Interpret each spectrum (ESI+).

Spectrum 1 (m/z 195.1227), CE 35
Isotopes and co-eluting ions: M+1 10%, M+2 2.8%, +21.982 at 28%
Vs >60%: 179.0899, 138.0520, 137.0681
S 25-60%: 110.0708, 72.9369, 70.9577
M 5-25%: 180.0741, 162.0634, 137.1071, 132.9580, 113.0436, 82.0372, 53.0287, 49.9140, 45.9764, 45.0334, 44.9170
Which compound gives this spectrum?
Ion formula probably C8H19O5+. Much of the strong signal is not assigned to this ion. Eluted at 9.3 min.

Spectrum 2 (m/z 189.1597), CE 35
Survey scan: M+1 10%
Vs >60%: 84.0804 [C5H10N+]
M 5-25%: 130.0858 [C6H12NO2+ (loss of C3H9N)], 45.0333 [C2H5O+]
W <5%: 128.1068, 56.0492 [C3H6N+]
What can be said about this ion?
Composition C9H21N2O2+; not identified further. Class: Carboxylic acids and derivatives. A better scan would help confirm this. Estimated probability 0.98. Eluted at 9.3 min.

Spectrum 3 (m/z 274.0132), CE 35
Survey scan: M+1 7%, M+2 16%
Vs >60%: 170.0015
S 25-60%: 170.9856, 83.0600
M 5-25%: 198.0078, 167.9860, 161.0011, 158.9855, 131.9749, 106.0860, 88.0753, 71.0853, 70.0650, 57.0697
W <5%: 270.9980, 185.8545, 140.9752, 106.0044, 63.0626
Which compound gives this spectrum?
Fragments with one fitting formula: 83.0600 C4H7N2+, 71.0853 C5H11+, 70.0650 C4H8N+, 57.0697 C4H9+. Ranked ion formulas (unconfirmed): C8H8N3O6S+, score 0.35. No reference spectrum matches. Eluted at 9.3 min.

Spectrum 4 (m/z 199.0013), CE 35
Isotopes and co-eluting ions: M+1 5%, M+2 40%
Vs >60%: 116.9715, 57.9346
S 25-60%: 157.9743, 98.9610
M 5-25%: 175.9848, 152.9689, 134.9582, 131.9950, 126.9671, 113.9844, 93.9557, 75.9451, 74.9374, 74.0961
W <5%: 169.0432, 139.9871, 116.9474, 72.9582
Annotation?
Reads as inorganic or metal-containing ion. Estimated probability 0.80. Eluted at 9.3 min.

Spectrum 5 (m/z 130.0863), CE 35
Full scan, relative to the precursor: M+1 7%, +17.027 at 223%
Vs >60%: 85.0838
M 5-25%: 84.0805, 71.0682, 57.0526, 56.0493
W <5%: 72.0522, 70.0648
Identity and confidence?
Composition C6H12NO2+; not identified further. Possibly formed in the source. Much of the strong signal is not assigned to this ion. Eluted at 9.3 min.

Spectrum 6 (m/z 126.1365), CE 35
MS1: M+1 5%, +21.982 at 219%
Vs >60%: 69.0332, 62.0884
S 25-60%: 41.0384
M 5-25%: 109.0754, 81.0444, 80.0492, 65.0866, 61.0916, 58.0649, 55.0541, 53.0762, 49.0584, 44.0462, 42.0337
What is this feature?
No formula scored well. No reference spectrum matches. Eluted at 9.3 min.

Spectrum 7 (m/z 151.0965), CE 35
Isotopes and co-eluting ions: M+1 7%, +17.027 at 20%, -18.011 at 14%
Vs >60%: 45.0333 [C2H5O+]
M 5-25%: 89.0593 [C4H9O2+ (loss of C2H6O2)], 42.0336
Which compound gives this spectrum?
[M+H]+ of C6H14O4, probably Triethylene glycol, OCCOCCOCCO. Class: Organooxygen compounds. Estimated probability 0.77. Eluted at 9.3 min.
Structure candidates for C6H14O4 [M+H]+, most likely first: Triethylene glycol, OCCOCCOCCO 0.77 | other 0.23

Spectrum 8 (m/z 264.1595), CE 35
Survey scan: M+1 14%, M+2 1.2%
Vs >60%: 150.0991
S 25-60%: 149.0958 [C10H13O+], 88.0754 [C4H10NO+]
M 5-25%: 133.0966, 129.1099, 128.1065 [C7H14NO+], 122.0676, 121.0644 [C8H9O+], 116.0701 [C5H10NO2+], 109.0647 [C7H9O+], 89.0787, 70.0649 [C4H8N+], 59.0601
W <5%: 178.0943, 165.1133, 148.0865, 133.0064, 116.8697, 114.0908, 110.0679
What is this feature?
C15H22NO3+; most likely C15H21NO3 as [M+H]+. No structure assigned. Estimated probability 0.95. Eluted at 9.3 min.
Structure candidates for C15H21NO3 [M+H]+, most likely first: 1-(4-methoxyphenyl)-2-methyl-2-morpholin-4-ylpropan-1-one, COc1ccc(C(=O)C(C)(C)N2CCOCC2)cc1 0.27 | 1-(3-methoxyphenyl)-2-methyl-2-morpholin-4-ylpropan-1-one, COc1cccc(C(=O)C(C)(C)N2CCOCC2)c1 0.05 | 2-(4-methoxyphenyl)-2-methyl-1-morpholin-4-ylpropan-1-one, COc1ccc(C(C)(C)C(=O)N2CCOCC2)cc1 0.04 | other 0.64

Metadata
Source: Homo sapiens
Instrument: Thermo Orbitrap Fusion Lumos Tribrid
Study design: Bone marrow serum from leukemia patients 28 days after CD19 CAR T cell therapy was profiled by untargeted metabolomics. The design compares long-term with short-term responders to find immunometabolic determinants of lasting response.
Time: day 28 after CAR T infusion
Method: HILIC positive
Clinical group: leukemia, short-term responder to CD19 CAR T therapy
Treatment: CD19 CAR T cell therapy
Material: bone marrow serum
Title: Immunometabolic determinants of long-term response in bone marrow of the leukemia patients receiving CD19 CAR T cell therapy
